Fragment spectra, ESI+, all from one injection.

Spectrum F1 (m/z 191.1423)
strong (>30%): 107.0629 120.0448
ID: Ion formula probably C13H19O+. This ion alone may not settle the call. Some main peaks are unassigned, so the spectrum may be mixed. The spectrum may be mixed. Observed at 22 s.

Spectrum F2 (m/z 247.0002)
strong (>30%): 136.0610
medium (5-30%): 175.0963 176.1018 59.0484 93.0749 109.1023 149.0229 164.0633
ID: Formula: undetermined. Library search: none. The spectrum may be mixed. Observed at 22 s.

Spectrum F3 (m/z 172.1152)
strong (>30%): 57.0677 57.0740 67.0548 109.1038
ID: Ion formula probably C9H18NS+. Observed at 25 s.

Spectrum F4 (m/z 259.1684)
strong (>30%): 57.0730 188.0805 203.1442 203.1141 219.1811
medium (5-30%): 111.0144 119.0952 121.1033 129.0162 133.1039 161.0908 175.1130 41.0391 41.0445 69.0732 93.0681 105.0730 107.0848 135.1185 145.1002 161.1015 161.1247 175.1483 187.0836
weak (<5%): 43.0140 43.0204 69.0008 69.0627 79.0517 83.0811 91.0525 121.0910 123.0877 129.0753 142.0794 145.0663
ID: Fragments with one fitting formula: 41.0391 C3H5+. Formula: undetermined. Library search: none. Observed at 27 s.

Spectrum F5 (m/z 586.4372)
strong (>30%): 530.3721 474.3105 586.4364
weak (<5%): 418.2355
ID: Losses from the precursor: C4H8 to 530.3721. Formula candidates: C36H61NO3P+, score 0.10. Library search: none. Observed at 27 s.

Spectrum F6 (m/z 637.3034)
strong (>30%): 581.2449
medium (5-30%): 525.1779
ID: Losses from the precursor: C4H8 to 581.2449. Formula candidates: C29H49O15+, score 0.40. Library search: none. Observed at 28 s.

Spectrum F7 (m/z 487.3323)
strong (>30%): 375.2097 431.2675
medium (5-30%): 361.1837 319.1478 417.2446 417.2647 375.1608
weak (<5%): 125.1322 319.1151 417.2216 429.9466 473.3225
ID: Losses from the precursor: C4H8 to 431.2675. Formula candidates: C32H43N2O2+, score 0.11. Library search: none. Observed at 28 s.

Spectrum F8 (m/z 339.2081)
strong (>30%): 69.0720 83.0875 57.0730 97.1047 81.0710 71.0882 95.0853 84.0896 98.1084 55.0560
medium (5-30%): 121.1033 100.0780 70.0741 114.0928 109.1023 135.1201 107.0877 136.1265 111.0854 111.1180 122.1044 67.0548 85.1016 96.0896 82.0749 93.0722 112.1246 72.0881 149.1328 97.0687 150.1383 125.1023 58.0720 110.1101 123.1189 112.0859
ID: Fragments with one fitting formula: 111.1180 C8H15+, 109.1023 C8H13+, 85.1016 C6H13+, 81.0710 C6H9+, 67.0548 C5H7+. Formula: undetermined. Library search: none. The spectrum may be mixed. Observed at 29 s.

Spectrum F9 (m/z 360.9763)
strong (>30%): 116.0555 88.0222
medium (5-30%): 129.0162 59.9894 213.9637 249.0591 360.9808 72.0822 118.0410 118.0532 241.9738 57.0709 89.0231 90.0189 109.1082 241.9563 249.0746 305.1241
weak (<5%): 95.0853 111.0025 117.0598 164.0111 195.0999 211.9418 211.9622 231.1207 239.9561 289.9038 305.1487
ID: Fragments with one fitting formula: 72.0822 C4H10N+, 57.0709 C4H9+. Formula: undetermined. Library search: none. Observed at 29 s.

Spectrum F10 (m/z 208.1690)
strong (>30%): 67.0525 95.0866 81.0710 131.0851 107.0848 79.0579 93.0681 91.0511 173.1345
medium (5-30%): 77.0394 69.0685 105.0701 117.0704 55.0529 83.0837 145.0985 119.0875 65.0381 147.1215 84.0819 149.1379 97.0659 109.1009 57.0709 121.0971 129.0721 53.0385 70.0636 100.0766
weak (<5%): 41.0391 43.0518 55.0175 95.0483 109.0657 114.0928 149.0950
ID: Ion formula C13H22NO+; adduct and structure open. Possibly formed in the source. Observed at 30 s.

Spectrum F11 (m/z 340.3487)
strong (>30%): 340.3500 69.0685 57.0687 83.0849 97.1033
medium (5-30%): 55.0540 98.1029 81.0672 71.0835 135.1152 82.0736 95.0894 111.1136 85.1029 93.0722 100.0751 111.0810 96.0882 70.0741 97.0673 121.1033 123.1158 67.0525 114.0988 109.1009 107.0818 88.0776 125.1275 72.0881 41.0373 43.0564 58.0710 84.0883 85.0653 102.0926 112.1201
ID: Ion formula probably C22H44NO+. The selected precursor is its M+2 isotope peak. Observed at 31 s.

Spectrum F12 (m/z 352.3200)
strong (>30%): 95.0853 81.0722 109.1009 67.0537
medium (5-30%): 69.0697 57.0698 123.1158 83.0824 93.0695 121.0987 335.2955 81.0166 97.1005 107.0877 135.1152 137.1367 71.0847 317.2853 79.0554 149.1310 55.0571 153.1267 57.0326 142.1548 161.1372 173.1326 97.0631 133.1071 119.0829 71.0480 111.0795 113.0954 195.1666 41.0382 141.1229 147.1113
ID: Losses from the precursor: NH3 to 335.2955, H2O + NH3 to 317.2853. C22H42NO2+; most likely C22H38O2 as [M+NH4]+. No structure assigned. Class: Fatty Acyls. Observed at 31 s.

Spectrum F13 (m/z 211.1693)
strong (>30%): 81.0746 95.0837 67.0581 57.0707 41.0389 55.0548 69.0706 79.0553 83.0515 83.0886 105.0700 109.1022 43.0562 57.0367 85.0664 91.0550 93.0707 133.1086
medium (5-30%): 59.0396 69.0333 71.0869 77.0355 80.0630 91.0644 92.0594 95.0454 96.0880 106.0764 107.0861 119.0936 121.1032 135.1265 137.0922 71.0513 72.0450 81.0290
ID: Ion formula probably C13H23O2+. Some main peaks are unassigned, so the spectrum may be mixed. Observed at 31 s.

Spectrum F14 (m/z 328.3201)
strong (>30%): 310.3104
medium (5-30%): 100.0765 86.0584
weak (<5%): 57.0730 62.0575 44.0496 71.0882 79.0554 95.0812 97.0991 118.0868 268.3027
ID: Losses from the precursor: H2O to 310.3104. C20H42NO2+; most likely C20H41NO2 as [M+H]+. No structure assigned. Observed at 32 s.

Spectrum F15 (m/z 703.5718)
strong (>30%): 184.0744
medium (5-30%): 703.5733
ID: Probably SM 34:2;O2, C39H77N2O6P, as [M+H]+. The selected precursor is its M+2 isotope peak. Observed at 38 s.

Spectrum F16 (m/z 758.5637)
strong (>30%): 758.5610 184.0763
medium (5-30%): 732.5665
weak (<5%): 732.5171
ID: Probably PC 34:2, C42H80NO8P, as [M+H]+. Observed at 39 s.

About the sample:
Organism: Homo sapiens
Acquired on: ABI Sciex 6600 TripleTOF
Study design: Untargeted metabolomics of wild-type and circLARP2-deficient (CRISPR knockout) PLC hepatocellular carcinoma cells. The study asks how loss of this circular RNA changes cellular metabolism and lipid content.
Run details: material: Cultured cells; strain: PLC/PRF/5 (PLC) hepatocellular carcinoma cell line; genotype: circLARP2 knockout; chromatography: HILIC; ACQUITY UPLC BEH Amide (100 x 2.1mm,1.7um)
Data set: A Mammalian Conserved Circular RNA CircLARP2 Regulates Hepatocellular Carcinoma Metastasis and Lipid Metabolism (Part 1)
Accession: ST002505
